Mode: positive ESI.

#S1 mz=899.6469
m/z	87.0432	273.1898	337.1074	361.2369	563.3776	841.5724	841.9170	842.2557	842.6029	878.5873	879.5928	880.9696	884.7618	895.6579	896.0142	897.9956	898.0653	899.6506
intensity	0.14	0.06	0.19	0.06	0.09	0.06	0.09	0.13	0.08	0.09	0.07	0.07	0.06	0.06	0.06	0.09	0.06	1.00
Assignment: Fragments with one fitting formula: 87.0432 C4H7O2+. Elutes at 613 s.

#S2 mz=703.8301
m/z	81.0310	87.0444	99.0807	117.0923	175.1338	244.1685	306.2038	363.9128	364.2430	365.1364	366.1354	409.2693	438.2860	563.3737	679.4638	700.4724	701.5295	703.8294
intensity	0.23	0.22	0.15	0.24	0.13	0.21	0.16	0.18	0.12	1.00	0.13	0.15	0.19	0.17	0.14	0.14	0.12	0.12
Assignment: Fragments with one fitting formula: 99.0807 C6H11O+, 87.0444 C4H7O2+. Elutes at 633 s.

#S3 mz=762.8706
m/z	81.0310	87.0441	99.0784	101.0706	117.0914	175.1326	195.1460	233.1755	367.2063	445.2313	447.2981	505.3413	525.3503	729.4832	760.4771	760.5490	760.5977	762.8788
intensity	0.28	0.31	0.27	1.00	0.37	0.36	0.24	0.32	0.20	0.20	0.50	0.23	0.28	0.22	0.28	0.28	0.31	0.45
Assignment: Fragments with one fitting formula: 117.0914 C6H13O2+, 101.0706 C4H9N2O+, 87.0441 C4H7O2+. Elutes at 544 s.

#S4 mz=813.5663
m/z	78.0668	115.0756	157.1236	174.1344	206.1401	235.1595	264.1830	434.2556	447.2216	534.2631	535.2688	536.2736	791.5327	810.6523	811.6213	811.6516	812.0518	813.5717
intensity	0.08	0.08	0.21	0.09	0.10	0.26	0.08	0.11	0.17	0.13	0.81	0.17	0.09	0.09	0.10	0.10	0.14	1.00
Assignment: Fragments with one fitting formula: 174.1344 C6H16N5O+, 115.0756 C6H11O2+. Elutes at 578 s.

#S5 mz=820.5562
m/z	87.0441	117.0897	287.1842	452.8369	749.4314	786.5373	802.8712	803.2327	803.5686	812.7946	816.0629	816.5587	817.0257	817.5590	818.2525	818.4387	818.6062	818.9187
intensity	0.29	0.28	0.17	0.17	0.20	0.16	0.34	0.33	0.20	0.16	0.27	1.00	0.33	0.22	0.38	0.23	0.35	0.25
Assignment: Fragments with one fitting formula: 87.0441 C4H7O2+. Elutes at 644 s.

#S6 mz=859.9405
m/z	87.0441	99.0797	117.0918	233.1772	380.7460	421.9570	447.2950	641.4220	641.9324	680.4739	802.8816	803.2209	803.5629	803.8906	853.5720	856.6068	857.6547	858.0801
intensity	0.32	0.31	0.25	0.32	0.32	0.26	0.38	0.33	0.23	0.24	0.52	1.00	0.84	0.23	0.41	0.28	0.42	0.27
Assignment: Fragments with one fitting formula: 117.0918 C6H13O2+, 87.0441 C4H7O2+. Elutes at 639 s.

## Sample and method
Organism or sample type: Homo sapiens
Mass spectrometer: maXis
Preparation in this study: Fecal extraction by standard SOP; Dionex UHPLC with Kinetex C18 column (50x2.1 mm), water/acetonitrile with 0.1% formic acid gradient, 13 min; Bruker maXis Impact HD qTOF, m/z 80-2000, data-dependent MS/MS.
Material: feces
Title: Danone fermentation study
Keywords: fecal, fermentation, fermented foods
MassIVE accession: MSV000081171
